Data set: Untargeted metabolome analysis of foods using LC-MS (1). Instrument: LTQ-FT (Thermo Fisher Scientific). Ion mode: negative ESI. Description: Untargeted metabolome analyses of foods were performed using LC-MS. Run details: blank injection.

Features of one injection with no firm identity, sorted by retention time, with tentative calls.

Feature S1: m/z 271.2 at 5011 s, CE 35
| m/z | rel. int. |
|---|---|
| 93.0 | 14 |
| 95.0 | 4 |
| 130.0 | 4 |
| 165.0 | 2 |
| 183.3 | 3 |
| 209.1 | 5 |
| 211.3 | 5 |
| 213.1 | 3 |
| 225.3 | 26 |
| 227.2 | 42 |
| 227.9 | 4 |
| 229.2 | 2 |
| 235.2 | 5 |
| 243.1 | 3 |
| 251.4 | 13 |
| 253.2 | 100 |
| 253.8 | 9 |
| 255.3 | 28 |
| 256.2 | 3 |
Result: Tentative composition C16H31O3-. The call may need more than this one scan.

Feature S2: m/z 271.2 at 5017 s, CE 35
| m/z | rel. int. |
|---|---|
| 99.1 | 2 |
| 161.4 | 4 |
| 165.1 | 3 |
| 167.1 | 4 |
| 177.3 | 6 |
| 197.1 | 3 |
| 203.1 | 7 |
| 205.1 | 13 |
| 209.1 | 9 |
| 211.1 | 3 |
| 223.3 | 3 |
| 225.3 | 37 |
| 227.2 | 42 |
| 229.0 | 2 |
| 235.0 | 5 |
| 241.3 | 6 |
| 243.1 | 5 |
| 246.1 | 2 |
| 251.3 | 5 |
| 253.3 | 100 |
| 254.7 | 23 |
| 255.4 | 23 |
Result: Tentative composition C16H31O3-. The call may need more than this one scan.

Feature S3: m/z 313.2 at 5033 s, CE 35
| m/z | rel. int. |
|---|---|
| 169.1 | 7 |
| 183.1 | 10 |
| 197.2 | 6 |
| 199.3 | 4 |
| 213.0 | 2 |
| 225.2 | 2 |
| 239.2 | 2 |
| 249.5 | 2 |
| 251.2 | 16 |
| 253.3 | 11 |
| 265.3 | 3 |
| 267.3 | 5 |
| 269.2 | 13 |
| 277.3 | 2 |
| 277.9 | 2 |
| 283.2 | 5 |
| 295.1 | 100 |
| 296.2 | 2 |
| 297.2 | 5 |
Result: Tentative composition C18H33O4-. The call may need more than this one scan.

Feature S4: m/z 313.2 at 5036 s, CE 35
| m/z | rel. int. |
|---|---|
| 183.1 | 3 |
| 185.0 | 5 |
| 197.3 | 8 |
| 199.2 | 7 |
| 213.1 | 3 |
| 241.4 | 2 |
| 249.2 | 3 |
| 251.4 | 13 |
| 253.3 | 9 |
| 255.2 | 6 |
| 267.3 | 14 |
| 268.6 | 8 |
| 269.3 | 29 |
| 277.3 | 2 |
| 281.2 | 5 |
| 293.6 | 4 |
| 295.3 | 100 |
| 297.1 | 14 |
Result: Tentative composition C18H33O4-. The call may need more than this one scan.

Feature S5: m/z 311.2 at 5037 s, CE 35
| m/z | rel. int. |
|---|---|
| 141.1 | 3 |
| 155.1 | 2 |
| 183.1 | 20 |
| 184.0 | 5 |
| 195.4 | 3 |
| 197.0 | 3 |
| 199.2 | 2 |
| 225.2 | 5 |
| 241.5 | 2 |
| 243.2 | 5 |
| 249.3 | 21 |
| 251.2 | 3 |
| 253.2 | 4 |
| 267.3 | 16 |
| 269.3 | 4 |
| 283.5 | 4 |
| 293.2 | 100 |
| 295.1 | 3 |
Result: Tentative composition C18H31O4-. The call may need more than this one scan.

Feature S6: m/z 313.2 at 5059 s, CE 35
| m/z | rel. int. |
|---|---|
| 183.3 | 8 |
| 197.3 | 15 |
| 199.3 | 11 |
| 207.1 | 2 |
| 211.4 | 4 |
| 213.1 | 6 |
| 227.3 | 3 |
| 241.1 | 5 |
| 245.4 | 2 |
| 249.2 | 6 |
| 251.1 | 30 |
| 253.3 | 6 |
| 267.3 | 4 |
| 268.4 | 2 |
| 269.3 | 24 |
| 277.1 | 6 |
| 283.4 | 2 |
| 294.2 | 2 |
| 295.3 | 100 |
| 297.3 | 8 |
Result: Tentative composition C18H33O4-. The call may need more than this one scan.

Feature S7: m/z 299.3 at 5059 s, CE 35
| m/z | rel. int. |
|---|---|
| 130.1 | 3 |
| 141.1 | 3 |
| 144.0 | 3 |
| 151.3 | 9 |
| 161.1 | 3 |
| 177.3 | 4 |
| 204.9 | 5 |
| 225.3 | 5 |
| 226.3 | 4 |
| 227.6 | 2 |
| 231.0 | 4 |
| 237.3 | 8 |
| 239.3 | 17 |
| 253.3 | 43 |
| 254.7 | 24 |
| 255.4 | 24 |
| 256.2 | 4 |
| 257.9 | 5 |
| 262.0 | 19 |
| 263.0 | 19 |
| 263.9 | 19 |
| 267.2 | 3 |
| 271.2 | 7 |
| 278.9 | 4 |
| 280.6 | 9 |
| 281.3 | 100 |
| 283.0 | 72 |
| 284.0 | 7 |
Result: Tentative composition C18H35O3-. The call may need more than this one scan.

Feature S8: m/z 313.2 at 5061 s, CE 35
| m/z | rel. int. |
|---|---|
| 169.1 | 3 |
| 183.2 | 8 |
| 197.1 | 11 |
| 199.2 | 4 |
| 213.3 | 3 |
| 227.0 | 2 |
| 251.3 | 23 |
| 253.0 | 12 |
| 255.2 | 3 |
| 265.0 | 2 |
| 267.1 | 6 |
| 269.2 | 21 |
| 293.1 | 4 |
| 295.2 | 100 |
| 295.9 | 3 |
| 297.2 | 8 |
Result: Tentative composition C18H33O4-. The call may need more than this one scan.

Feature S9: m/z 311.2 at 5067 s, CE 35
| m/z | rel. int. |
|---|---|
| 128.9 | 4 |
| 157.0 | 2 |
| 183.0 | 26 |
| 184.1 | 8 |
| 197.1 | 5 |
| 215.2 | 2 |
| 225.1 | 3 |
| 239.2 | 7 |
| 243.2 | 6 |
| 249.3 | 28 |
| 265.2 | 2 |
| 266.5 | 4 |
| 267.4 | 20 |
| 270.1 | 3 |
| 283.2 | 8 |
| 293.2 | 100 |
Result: Tentative composition C18H31O4-. The call may need more than this one scan.

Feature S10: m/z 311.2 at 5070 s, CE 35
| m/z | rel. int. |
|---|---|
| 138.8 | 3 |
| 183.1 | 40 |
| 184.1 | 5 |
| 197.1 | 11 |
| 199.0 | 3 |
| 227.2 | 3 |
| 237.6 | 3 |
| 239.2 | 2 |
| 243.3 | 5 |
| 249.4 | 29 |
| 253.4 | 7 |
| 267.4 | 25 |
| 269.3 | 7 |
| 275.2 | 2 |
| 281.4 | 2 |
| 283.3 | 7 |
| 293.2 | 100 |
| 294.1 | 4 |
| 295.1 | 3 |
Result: Tentative composition C18H31O4-. The call may need more than this one scan.

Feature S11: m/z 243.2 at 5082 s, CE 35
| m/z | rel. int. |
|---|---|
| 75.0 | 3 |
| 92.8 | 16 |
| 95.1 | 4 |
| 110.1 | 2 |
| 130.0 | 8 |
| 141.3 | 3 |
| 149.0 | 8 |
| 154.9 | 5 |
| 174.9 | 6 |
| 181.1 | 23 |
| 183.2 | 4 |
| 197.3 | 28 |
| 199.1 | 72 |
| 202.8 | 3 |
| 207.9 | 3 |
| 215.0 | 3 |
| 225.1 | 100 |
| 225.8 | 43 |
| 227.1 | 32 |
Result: Tentative composition C14H27O3-. The call may need more than this one scan.

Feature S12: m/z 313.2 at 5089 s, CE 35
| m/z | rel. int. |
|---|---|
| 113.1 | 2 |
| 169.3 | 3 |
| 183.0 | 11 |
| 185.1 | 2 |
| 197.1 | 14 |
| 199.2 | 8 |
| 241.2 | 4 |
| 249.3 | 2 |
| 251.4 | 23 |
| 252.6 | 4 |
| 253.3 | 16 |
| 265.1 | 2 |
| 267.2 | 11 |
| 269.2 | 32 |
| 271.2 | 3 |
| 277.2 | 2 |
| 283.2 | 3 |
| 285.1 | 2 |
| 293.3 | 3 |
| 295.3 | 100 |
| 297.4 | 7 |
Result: Tentative composition C18H33O4-. The call may need more than this one scan.

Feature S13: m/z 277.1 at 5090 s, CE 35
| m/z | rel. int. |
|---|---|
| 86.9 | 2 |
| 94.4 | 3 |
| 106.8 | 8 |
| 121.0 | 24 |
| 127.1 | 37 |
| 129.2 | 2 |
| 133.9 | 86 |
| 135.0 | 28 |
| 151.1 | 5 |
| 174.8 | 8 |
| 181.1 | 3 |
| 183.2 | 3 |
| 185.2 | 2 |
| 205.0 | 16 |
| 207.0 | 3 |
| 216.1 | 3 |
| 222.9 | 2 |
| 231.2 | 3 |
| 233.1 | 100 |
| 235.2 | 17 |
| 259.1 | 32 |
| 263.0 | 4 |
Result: Tentative composition C16H21O4-. The call may need more than this one scan.

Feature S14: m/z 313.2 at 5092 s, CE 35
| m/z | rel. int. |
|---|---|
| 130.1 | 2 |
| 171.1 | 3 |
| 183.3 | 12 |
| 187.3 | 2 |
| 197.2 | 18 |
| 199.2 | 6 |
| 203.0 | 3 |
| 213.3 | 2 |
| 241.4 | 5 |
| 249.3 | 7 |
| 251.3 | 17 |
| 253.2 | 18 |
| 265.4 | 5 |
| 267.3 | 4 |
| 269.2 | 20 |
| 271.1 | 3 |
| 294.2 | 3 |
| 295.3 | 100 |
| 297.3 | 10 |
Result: Tentative composition C18H33O4-. The call may need more than this one scan.

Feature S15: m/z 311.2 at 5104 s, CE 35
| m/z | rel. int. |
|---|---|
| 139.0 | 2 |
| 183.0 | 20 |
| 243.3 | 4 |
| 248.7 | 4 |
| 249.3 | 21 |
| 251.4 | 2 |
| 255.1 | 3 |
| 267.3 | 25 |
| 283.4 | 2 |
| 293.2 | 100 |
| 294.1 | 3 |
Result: Tentative composition C18H31O4-. The call may need more than this one scan.

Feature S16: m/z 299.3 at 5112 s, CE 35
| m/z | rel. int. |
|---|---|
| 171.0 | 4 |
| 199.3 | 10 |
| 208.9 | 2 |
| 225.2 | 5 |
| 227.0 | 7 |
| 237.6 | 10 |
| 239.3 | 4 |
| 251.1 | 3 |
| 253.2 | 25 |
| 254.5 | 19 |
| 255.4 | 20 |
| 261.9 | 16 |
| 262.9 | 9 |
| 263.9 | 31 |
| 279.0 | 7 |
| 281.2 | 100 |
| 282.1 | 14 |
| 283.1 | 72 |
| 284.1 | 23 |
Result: Tentative composition C18H35O3-. The call may need more than this one scan.

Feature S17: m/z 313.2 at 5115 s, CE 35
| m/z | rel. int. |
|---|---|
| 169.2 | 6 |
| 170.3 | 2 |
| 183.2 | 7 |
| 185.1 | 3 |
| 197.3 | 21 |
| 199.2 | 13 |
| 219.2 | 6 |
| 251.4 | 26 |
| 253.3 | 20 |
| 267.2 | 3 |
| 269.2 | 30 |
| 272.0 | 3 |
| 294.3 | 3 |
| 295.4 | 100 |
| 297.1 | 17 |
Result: Tentative composition C18H33O4-. The call may need more than this one scan.

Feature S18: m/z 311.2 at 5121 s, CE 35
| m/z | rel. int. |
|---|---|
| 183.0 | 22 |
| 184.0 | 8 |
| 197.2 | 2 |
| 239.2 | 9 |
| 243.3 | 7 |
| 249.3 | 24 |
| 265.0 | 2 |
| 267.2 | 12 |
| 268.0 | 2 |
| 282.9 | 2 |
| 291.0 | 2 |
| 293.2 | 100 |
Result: Tentative composition C18H31O4-. The call may need more than this one scan.

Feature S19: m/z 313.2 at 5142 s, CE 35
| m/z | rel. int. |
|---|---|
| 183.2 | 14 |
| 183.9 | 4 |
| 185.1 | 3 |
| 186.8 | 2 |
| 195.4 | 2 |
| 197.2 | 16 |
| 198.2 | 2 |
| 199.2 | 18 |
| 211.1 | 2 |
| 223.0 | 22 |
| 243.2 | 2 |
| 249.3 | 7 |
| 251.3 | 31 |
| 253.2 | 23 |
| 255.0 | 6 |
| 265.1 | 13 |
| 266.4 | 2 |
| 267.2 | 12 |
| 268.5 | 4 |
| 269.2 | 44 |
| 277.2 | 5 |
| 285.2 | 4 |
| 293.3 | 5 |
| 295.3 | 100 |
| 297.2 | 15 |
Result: Tentative composition C18H33O4-. The call may need more than this one scan.
